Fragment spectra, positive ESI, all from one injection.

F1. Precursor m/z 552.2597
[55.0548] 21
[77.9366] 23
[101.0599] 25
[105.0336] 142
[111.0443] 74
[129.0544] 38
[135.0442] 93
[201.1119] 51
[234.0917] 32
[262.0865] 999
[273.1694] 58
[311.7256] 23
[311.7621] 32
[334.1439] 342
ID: Candidate ion formulas, none certain: C31H38NO8+ (score 0.78, explains 79%). If right, neutral C31H37NO8, [M+H]+. Under C31H38NO8+: assigned ions: 334.1439 C21H20NO3+, 273.1694 C14H25O5+, 262.0865 C17H12NO2+, 201.1119 C10H17O4+, 135.0442 C8H7O2+, 111.0443 C6H7O2+, 105.0336 C7H5O+. tR 5.3 min.

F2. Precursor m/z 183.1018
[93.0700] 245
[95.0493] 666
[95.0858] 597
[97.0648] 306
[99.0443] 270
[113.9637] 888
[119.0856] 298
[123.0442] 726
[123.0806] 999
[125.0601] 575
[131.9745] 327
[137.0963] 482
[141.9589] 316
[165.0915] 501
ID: Likely formula C10H14O3 ([M+H]+, ion C10H15O3+). Estimated probability 0.80. tR 5.3 min.
Peak assignments: m/z 93.0700 C7H9+; m/z 95.0493 C6H7O+; m/z 95.0858 C7H11+; m/z 97.0648 C6H9O+; m/z 99.0443 C5H7O2+; m/z 119.0856 C9H11+; m/z 123.0442 C7H7O2+; m/z 123.0806 C8H11O+; m/z 125.0601 C7H9O2+; m/z 137.0963 C9H13O+; m/z 165.0915 C10H13O2+

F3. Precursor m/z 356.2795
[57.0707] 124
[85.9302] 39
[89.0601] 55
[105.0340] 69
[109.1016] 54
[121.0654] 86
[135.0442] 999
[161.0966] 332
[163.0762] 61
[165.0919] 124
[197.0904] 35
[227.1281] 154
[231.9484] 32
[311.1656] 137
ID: Likely formula C20H34O4 ([M+NH4]+, ion C20H38NO4+). Estimated probability 0.73. tR 5.4 min.
Peak assignments: m/z 57.0707 C4H9+; m/z 105.0340 C7H5O+; m/z 109.1016 C8H13+; m/z 121.0654 C8H9O+; m/z 135.0442 C8H7O2+; m/z 161.0966 C11H13O+; m/z 163.0762 C10H11O2+; m/z 165.0919 C10H13O2+; m/z 227.1281 C12H19O4+
Candidates for C20H34O4 [M+NH4]+, with the chance of each: CC(C)(C)CC(C)(C)c1ccc(OCCOCCOCCO)cc1 0.41; 2-[2-[2-(2,6-ditert-butylphenoxy)ethoxy]ethoxy]ethanol, CC(C)(C)c1cccc(C(C)(C)C)c1OCCOCCOCCO 0.05; CC(C)(C)OCCOCCOCCOc1ccc(C(C)(C)C)cc1 0.03; none of these 0.51

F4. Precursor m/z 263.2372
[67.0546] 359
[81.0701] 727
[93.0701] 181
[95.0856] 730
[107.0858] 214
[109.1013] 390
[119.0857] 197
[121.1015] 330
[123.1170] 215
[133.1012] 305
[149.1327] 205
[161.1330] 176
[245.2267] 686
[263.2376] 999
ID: The ion is C18H31O+. Likely class: Fatty Acyls. Estimated probability 1.00. tR 5.5 min.
Peak assignments: m/z 67.0546 C5H7+; m/z 81.0701 C6H9+; m/z 93.0701 C7H9+; m/z 95.0856 C7H11+; m/z 107.0858 C8H11+; m/z 109.1013 C8H13+; m/z 119.0857 C9H11+; m/z 121.1015 C9H13+; m/z 123.1170 C9H15+; m/z 133.1012 C10H13+; m/z 149.1327 C11H17+; m/z 161.1330 C12H17+; m/z 245.2267 C18H29+; m/z 263.2376 C18H31O+ precursor

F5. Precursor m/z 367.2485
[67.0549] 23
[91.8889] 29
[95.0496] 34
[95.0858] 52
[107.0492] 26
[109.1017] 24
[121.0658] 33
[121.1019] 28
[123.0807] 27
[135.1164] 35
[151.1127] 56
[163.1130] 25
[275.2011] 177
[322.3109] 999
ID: The ion is C21H35O5+. This scan alone may not settle the call. Some main peaks are unassigned, so the spectrum may be mixed. tR 5.7 min.

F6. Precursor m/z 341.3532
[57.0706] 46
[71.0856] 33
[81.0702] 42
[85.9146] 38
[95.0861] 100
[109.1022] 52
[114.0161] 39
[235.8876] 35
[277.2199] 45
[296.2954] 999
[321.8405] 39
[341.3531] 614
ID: Tentatively N-[3-(dimethylamino)propyl]hexadecanamide, CCCCCCCCCCCCCCCC(=O)NCCCN(C)C or a related isomer (C21H44N2O, [M+H]+). Likely class: Fatty Acyls. Estimated probability 0.67. tR 5.7 min.
Peak assignments: m/z 57.0706 C4H9+; m/z 81.0702 C6H9+; m/z 95.0861 C7H11+; m/z 109.1022 C8H13+; m/z 296.2954 C19H38NO+; m/z 341.3531 C21H45N2O+ precursor
Candidates for C21H44N2O [M+H]+, with the chance of each: N-[3-(dimethylamino)propyl]hexadecanamide, CCCCCCCCCCCCCCCC(=O)NCCCN(C)C 0.67; none of these 0.33

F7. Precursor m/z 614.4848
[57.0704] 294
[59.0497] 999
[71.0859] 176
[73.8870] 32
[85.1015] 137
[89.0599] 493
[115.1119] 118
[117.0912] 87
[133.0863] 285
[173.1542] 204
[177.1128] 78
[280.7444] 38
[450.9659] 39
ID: Tentatively CCCCCCCCCCCCCOCCOCCOCCOCCOCCOCCOCCOCCOCCO or a related isomer (C31H64O10, [M+NH4]+). Likely class: Organooxygen compounds. Estimated probability 0.52. tR 5.7 min.
Peak assignments: m/z 57.0704 C4H9+; m/z 59.0497 C3H7O+; m/z 71.0859 C5H11+; m/z 85.1015 C6H13+; m/z 89.0599 C4H9O2+; m/z 115.1119 C7H15O+; m/z 117.0912 C6H13O2+; m/z 133.0863 C6H13O3+; m/z 173.1542 C10H21O2+; m/z 177.1128 C8H17O4+
Candidates for C31H64O10 [M+NH4]+, with the chance of each: CCCCCCCCCCCCCOCCOCCOCCOCCOCCOCCOCCOCCOCCO 0.09; CCCCCCCCCCOCC(C)OCC(C)OCC(C)OCCOCCOCCOCCOCCOCCO 0.07; CCCCCCCOCC(C)OCC(C)OCC(C)OCC(C)OCC(C)OCC(C)OCCOCCOCCO (in silico) 0.05; none of these 0.79

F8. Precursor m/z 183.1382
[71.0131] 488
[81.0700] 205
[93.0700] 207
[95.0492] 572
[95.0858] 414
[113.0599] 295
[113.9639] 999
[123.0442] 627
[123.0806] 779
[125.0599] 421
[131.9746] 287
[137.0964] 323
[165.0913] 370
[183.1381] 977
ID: Likely formula C11H18O2 ([M+H]+, ion C11H19O2+). Estimated probability 0.76. tR 5.7 min.
Peak assignments: m/z 71.0131 C3H3O2+; m/z 81.0700 C6H9+; m/z 93.0700 C7H9+; m/z 95.0492 C6H7O+; m/z 95.0858 C7H11+; m/z 113.0599 C6H9O2+; m/z 123.0806 C8H11O+; m/z 125.0599 C7H9O2+; m/z 137.0964 C9H13O+; m/z 183.1381 C11H19O2+ precursor

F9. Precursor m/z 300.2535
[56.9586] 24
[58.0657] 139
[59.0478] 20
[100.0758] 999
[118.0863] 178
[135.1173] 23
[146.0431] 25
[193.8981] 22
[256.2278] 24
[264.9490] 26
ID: Likely formula C17H33NO3 ([M+H]+, ion C17H34NO3+). Likely class: Fatty Acyls. Estimated probability 0.85. tR 5.8 min.
Peak assignments: m/z 58.0657 C3H8N+; m/z 100.0758 C5H10NO+; m/z 118.0863 C5H12NO2+

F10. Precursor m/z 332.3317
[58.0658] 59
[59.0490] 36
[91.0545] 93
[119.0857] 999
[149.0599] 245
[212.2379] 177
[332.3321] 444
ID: Likely dodecyl-[(4-ethylphenyl)methyl]-dimethylazanium, CCCCCCCCCCCC[N+](C)(C)Cc1ccc(CC)cc1 or a close isomer (C23H42N, [M]+). Likely class: Benzene and substituted derivatives. Estimated probability 0.75. tR 5.8 min.
Peak assignments: m/z 58.0658 C3H8N+; m/z 91.0545 C7H7+; m/z 119.0857 C9H11+; m/z 212.2379 C14H30N+; m/z 332.3321 C23H42N+ precursor
Candidates for C23H42N [M]+, with the chance of each: dodecyl-[(4-ethylphenyl)methyl]-dimethylazanium, CCCCCCCCCCCC[N+](C)(C)Cc1ccc(CC)cc1 0.75; none of these 0.25

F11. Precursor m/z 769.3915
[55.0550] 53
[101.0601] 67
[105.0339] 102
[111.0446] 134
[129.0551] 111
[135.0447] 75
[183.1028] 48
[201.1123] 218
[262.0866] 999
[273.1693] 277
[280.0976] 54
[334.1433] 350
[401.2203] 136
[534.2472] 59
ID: Fragments with one fitting formula: 129.0551 C6H9O3+, 111.0446 C6H7O2+, 101.0601 C5H9O2+. tR 5.8 min.

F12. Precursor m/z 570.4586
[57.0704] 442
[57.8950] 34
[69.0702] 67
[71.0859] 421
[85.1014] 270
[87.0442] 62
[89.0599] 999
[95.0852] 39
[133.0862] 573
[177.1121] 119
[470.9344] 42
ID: Tentatively CCCCCCCCCCCCCOCCOCCOCCOCCOCCOCCOCCOCCO or a related isomer (C29H60O9, [M+NH4]+). Likely class: Organooxygen compounds. Estimated probability 0.55. tR 5.8 min.
Peak assignments: m/z 57.0704 C4H9+; m/z 69.0702 C5H9+; m/z 71.0859 C5H11+; m/z 85.1014 C6H13+; m/z 87.0442 C4H7O2+; m/z 89.0599 C4H9O2+; m/z 133.0862 C6H13O3+; m/z 177.1121 C8H17O4+
Candidates for C29H60O9 [M+NH4]+, with the chance of each: CCCCCCCCCCCCCOCCOCCOCCOCCOCCOCCOCCOCCO 0.55; CC(C)CCCCCCCCCCOCCOCCOCCOCCOCCOCCOCCOCCO 0.05; CCCCCCCCCCCC(C)OCCOCCOCCOCCOCCOCCOCCOCCO 0.04; none of these 0.36

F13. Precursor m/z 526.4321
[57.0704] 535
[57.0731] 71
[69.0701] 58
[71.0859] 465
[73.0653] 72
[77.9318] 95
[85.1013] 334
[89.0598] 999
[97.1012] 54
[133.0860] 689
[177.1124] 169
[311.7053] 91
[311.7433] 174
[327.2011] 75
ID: Tentatively CCCCCCCCCCCCCOCCOCCOCCOCCOCCOCCOCCO or a related isomer (C27H56O8, [M+NH4]+). Likely class: Organooxygen compounds. Estimated probability 0.67. tR 5.8 min.
Peak assignments: m/z 57.0704 C4H9+; m/z 69.0701 C5H9+; m/z 71.0859 C5H11+; m/z 73.0653 C4H9O+; m/z 85.1013 C6H13+; m/z 97.1012 C7H13+; m/z 327.2011 C14H31O8+
Candidates for C27H56O8 [M+NH4]+, with the chance of each: CCCCCCCCCCCCCOCCOCCOCCOCCOCCOCCOCCO 0.67; CC(C)CCCCCCCCCCOCCOCCOCCOCCOCCOCCOCCO 0.04; none of these 0.29

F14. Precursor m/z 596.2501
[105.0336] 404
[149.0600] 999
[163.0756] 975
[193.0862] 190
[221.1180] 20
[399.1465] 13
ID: Likely formula C32H34O10 ([M+NH4]+, ion C32H38NO10+). Estimated probability 0.90. tR 5.8 min.
Peak assignments: m/z 105.0336 C7H5O+; m/z 149.0600 C9H9O2+; m/z 163.0756 C10H11O2+; m/z 193.0862 C11H13O3+

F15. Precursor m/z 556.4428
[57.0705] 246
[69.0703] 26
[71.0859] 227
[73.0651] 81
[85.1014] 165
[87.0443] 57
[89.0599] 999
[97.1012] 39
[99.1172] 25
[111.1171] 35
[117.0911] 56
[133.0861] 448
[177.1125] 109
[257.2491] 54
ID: Likely Octaethylene glycol monododecyl ether, CCCCCCCCCCCCOCCOCCOCCOCCOCCOCCOCCOCCO or a close isomer (C28H58O9, [M+NH4]+). Likely class: Organooxygen compounds. Estimated probability 0.74. tR 5.8 min.
Peak assignments: m/z 57.0705 C4H9+; m/z 71.0859 C5H11+; m/z 73.0651 C4H9O+; m/z 85.1014 C6H13+; m/z 87.0443 C4H7O2+; m/z 89.0599 C4H9O2+; m/z 117.0911 C6H13O2+; m/z 133.0861 C6H13O3+; m/z 177.1125 C8H17O4+
Candidates for C28H58O9 [M+NH4]+, with the chance of each: Octaethylene glycol monododecyl ether, CCCCCCCCCCCCOCCOCCOCCOCCOCCOCCOCCOCCO 0.74; none of these 0.26

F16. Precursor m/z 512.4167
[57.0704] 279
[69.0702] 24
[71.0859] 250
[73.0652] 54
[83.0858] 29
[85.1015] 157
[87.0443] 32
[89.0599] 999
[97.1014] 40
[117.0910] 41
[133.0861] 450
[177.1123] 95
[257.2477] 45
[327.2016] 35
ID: Tentatively Dodecylheptaglycol, CCCCCCCCCCCCOCCOCCOCCOCCOCCOCCOCCO or a related isomer (C26H54O8, [M+NH4]+). Likely class: Organooxygen compounds. Estimated probability 0.54. tR 5.9 min.
Peak assignments: m/z 57.0704 C4H9+; m/z 71.0859 C5H11+; m/z 73.0652 C4H9O+; m/z 85.1015 C6H13+; m/z 89.0599 C4H9O2+; m/z 97.1014 C7H13+; m/z 117.0910 C6H13O2+; m/z 133.0861 C6H13O3+; m/z 177.1123 C8H17O4+; m/z 257.2477 C16H33O2+
Candidates for C26H54O8 [M+NH4]+, with the chance of each: Dodecylheptaglycol, CCCCCCCCCCCCOCCOCCOCCOCCOCCOCCOCCO 0.54; none of these 0.46

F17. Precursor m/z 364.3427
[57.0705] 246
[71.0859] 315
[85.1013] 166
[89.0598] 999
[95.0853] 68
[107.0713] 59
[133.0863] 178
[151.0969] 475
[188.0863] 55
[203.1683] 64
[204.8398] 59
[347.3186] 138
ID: Tentatively 2-[2-(2-tetradecoxyethoxy)ethoxy]ethanol, CCCCCCCCCCCCCCOCCOCCOCCO or a related isomer (C20H42O4, [M+NH4]+). Likely class: Organooxygen compounds. Estimated probability 0.52. tR 5.9 min.
Peak assignments: m/z 57.0705 C4H9+; m/z 71.0859 C5H11+; m/z 85.1013 C6H13+; m/z 95.0853 C7H11+; m/z 107.0713 C4H11O3+; m/z 151.0969 C6H15O4+
Candidates for C20H42O4 [M+NH4]+, with the chance of each: 2-[2-(2-tetradecoxyethoxy)ethoxy]ethanol, CCCCCCCCCCCCCCOCCOCCOCCO 0.41; none of these 0.59

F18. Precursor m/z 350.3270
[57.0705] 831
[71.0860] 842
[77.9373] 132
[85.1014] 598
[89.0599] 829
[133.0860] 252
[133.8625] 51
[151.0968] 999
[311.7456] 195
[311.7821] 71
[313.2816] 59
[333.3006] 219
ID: Tentatively 2-[2-(2-tridecoxyethoxy)ethoxy]ethanol, CCCCCCCCCCCCCOCCOCCOCCO or a related isomer (C19H40O4, [M+NH4]+). Likely class: Organooxygen compounds. Estimated probability 0.57. tR 5.9 min.
Peak assignments: m/z 57.0705 C4H9+; m/z 71.0860 C5H11+; m/z 85.1014 C6H13+; m/z 151.0968 C6H15O4+; m/z 333.3006 C19H41O4+
Candidates for C19H40O4 [M+NH4]+, with the chance of each: 2-[2-(2-tridecoxyethoxy)ethoxy]ethanol, CCCCCCCCCCCCCOCCOCCOCCO 0.57; 2-[2-[2-(11-methyldodecoxy)ethoxy]ethoxy]ethanol, CC(C)CCCCCCCCCCOCCOCCOCCO 0.07; none of these 0.36

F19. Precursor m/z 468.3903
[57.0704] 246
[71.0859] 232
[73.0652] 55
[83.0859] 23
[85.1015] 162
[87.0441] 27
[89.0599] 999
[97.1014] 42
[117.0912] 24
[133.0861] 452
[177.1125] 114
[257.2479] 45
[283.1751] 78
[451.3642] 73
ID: Tentatively Hexaethylene glycol monododecyl ether, CCCCCCCCCCCCOCCOCCOCCOCCOCCOCCO or a related isomer (C24H50O7, [M+NH4]+). Likely class: Organooxygen compounds. Estimated probability 0.57. tR 5.9 min.
Peak assignments: m/z 57.0704 C4H9+; m/z 71.0859 C5H11+; m/z 73.0652 C4H9O+; m/z 85.1015 C6H13+; m/z 97.1014 C7H13+; m/z 257.2479 C16H33O2+; m/z 283.1751 C12H27O7+; m/z 451.3642 C24H51O7+
Candidates for C24H50O7 [M+NH4]+, with the chance of each: Hexaethylene glycol monododecyl ether, CCCCCCCCCCCCOCCOCCOCCOCCOCCOCCO 0.57; none of these 0.43

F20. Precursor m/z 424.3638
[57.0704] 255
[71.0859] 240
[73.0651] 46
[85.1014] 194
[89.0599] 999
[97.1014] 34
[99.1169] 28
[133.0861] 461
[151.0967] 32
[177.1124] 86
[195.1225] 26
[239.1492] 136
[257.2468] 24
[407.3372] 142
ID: Tentatively Laureth-5, CCCCCCCCCCCCOCCOCCOCCOCCOCCO or a related isomer (C22H46O6, [M+NH4]+). Likely class: Organooxygen compounds. Estimated probability 0.69. tR 5.9 min.
Peak assignments: m/z 57.0704 C4H9+; m/z 71.0859 C5H11+; m/z 73.0651 C4H9O+; m/z 85.1014 C6H13+; m/z 239.1492 C10H23O6+; m/z 407.3372 C22H47O6+
Candidates for C22H46O6 [M+NH4]+, with the chance of each: Laureth-5, CCCCCCCCCCCCOCCOCCOCCOCCOCCO 0.69; CCCCCC(C)CCCCCOCCOCCOCCOCCOCCO 0.07; CCCCCCCCC(C)CCOCCOCCOCCOCCOCCO 0.06; CCCCCCC(C)CCCCOCCOCCOCCOCCOCCO 0.03; none of these 0.15

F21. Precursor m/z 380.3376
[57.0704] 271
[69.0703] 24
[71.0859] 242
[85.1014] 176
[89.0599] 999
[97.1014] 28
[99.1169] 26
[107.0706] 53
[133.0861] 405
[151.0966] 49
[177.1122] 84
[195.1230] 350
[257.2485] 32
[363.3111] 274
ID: Likely 3,6,9,12-Tetraoxatetracosan-1-ol, CCCCCCCCCCCCOCCOCCOCCOCCO or a close isomer (C20H42O5, [M+NH4]+). Likely class: Organooxygen compounds. Estimated probability 0.80. tR 5.9 min.
Peak assignments: m/z 57.0704 C4H9+; m/z 71.0859 C5H11+; m/z 85.1014 C6H13+; m/z 107.0706 C4H11O3+; m/z 151.0966 C6H15O4+; m/z 195.1230 C8H19O5+; m/z 363.3111 C20H43O5+
Candidates for C20H42O5 [M+NH4]+, with the chance of each: 3,6,9,12-Tetraoxatetracosan-1-ol, CCCCCCCCCCCCOCCOCCOCCOCCO 0.80; 2-[2-[2-[2-(5-methylundecoxy)ethoxy]ethoxy]ethoxy]ethanol, CCCCCCC(C)CCCCOCCOCCOCCOCCO 0.05; none of these 0.15

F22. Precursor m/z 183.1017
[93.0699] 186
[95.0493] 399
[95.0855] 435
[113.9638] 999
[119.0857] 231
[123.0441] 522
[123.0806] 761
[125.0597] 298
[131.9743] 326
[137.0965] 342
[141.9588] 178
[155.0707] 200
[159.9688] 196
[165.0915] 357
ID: Likely formula C10H14O3 ([M+H]+, ion C10H15O3+). Estimated probability 0.80. tR 6.0 min.
Peak assignments: m/z 93.0699 C7H9+; m/z 95.0493 C6H7O+; m/z 95.0855 C7H11+; m/z 119.0857 C9H11+; m/z 123.0441 C7H7O2+; m/z 123.0806 C8H11O+; m/z 125.0597 C7H9O2+; m/z 137.0965 C9H13O+; m/z 155.0707 C8H11O3+; m/z 165.0915 C10H13O2+

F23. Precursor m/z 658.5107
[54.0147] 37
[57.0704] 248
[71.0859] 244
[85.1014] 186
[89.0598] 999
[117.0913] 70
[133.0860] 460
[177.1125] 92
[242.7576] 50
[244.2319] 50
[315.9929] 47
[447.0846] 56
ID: Tentatively C13-Alcohol-10-ethoxylate, CCCCCCCCCCCCCOCCOCCOCCOCCOCCOCCOCCOCCOCCOCCO or a related isomer (C33H68O11, [M+NH4]+). Likely class: Organooxygen compounds. Estimated probability 0.52. tR 6.1 min.
Peak assignments: m/z 57.0704 C4H9+; m/z 71.0859 C5H11+; m/z 85.1014 C6H13+; m/z 89.0598 C4H9O2+; m/z 117.0913 C6H13O2+; m/z 133.0860 C6H13O3+; m/z 177.1125 C8H17O4+
Candidates for C33H68O11 [M+NH4]+, with the chance of each: C13-Alcohol-10-ethoxylate, CCCCCCCCCCCCCOCCOCCOCCOCCOCCOCCOCCOCCOCCOCCO 0.38; CC(C)CCCCCCCCCCOCCOCCOCCOCCOCCOCCOCCOCCOCCOCCO 0.04; none of these 0.58

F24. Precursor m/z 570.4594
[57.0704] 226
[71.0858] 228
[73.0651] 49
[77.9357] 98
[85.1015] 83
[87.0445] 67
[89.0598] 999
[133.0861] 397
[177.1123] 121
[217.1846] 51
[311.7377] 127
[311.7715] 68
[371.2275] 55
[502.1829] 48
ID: Tentatively CCCCCCCCCCCCCOCCOCCOCCOCCOCCOCCOCCOCCO or a related isomer (C29H60O9, [M+NH4]+). Likely class: Organooxygen compounds. Estimated probability 0.53. tR 6.1 min.
Peak assignments: m/z 57.0704 C4H9+; m/z 71.0858 C5H11+; m/z 73.0651 C4H9O+; m/z 85.1015 C6H13+; m/z 87.0445 C4H7O2+; m/z 89.0598 C4H9O2+; m/z 133.0861 C6H13O3+; m/z 177.1123 C8H17O4+; m/z 371.2275 C16H35O9+
Candidates for C29H60O9 [M+NH4]+, with the chance of each: CCCCCCCCCCCCCOCCOCCOCCOCCOCCOCCOCCOCCO 0.53; CC(C)CCCCCCCCCCOCCOCCOCCOCCOCCOCCOCCOCCO 0.05; CCCCCCCCCCCC(C)OCCOCCOCCOCCOCCOCCOCCOCCO 0.04; none of these 0.38

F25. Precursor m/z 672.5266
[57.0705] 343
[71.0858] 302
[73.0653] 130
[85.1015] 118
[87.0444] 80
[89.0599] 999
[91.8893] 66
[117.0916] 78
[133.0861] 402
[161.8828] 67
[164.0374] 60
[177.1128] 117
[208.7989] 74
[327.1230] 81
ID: Tentatively CCCCCCCCCCCCCCOCCOCCOCCOCCOCCOCCOCCOCCOCCOCCO or a related isomer (C34H70O11, [M+NH4]+). Likely class: Organooxygen compounds. Estimated probability 0.59. tR 6.4 min.
Peak assignments: m/z 57.0705 C4H9+; m/z 71.0858 C5H11+; m/z 73.0653 C4H9O+; m/z 85.1015 C6H13+; m/z 87.0444 C4H7O2+; m/z 89.0599 C4H9O2+; m/z 117.0916 C6H13O2+; m/z 133.0861 C6H13O3+; m/z 177.1128 C8H17O4+
Candidates for C34H70O11 [M+NH4]+, with the chance of each: CCCCCCCCCCCCCCOCCOCCOCCOCCOCCOCCOCCOCCOCCOCCO 0.59; none of these 0.41

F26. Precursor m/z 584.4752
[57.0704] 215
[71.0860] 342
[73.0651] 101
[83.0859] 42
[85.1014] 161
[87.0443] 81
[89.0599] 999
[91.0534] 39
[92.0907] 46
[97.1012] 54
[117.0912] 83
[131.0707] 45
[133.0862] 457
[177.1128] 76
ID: Tentatively CCCCCCCCCCCCCCOCCOCCOCCOCCOCCOCCOCCOCCO or a related isomer (C30H62O9, [M+NH4]+). Likely class: Organooxygen compounds. Estimated probability 0.61. tR 6.4 min.
Peak assignments: m/z 57.0704 C4H9+; m/z 71.0860 C5H11+; m/z 73.0651 C4H9O+; m/z 83.0859 C6H11+; m/z 85.1014 C6H13+; m/z 87.0443 C4H7O2+; m/z 89.0599 C4H9O2+; m/z 97.1012 C7H13+; m/z 117.0912 C6H13O2+; m/z 131.0707 C6H11O3+; m/z 133.0862 C6H13O3+; m/z 177.1128 C8H17O4+
Candidates for C30H62O9 [M+NH4]+, with the chance of each: CCCCCCCCCCCCCCOCCOCCOCCOCCOCCOCCOCCOCCO 0.61; none of these 0.39

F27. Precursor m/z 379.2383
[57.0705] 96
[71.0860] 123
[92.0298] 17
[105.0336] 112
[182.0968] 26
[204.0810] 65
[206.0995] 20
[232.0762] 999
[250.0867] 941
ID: [M+NH4]+ of C24H27NO2: Octocrylene, CCCCC(CC)COC(=O)C(C#N)=C(c1ccccc1)c1ccccc1. Likely class: Benzene and substituted derivatives. Estimated probability 0.96. tR 6.5 min.
Peak assignments: m/z 57.0705 C4H9+ (*CCCC); m/z 71.0860 C5H11+; m/z 105.0336 C7H5O+; m/z 204.0810 C15H10N+ (*C(C#N)=C(c1ccccc1)c1ccccc1); m/z 250.0867 C16H12NO2+ (*OC(=O)C(C#N)=C(c1ccccc1)c1ccccc1)
Candidates for C24H27NO2 [M+NH4]+, with the chance of each: Octocrylene, CCCCC(CC)COC(=O)C(C#N)=C(c1ccccc1)c1ccccc1 0.96; none of these 0.04

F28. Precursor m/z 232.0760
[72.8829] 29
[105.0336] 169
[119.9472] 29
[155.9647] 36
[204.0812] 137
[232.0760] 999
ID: Likely formula C16H9NO ([M+H]+, ion C16H10NO+). Estimated probability 0.81. tR 6.5 min.
Peak assignments: m/z 105.0336 C7H5O+; m/z 204.0812 C15H10N+; m/z 232.0760 C16H10NO+ precursor

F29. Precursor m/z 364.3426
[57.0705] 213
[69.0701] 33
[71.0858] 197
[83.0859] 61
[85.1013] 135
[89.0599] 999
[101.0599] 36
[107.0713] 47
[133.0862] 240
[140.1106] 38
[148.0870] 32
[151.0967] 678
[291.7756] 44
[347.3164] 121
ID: Tentatively 2-[2-(2-tetradecoxyethoxy)ethoxy]ethanol, CCCCCCCCCCCCCCOCCOCCOCCO or a related isomer (C20H42O4, [M+NH4]+). Likely class: Organooxygen compounds. Estimated probability 0.53. tR 6.6 min.
Peak assignments: m/z 57.0705 C4H9+; m/z 71.0858 C5H11+; m/z 83.0859 C6H11+; m/z 85.1013 C6H13+; m/z 107.0713 C4H11O3+; m/z 151.0967 C6H15O4+; m/z 347.3164 C20H43O4+
Candidates for C20H42O4 [M+NH4]+, with the chance of each: 2-[2-(2-tetradecoxyethoxy)ethoxy]ethanol, CCCCCCCCCCCCCCOCCOCCOCCO 0.36; none of these 0.64

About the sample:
Organism: Homo sapiens
Mass spectrometer: Q Exactive
Study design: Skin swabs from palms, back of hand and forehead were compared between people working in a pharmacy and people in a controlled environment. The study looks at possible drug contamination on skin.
Material: skin swab
Title: Pharm vs Control Skin study
Accession: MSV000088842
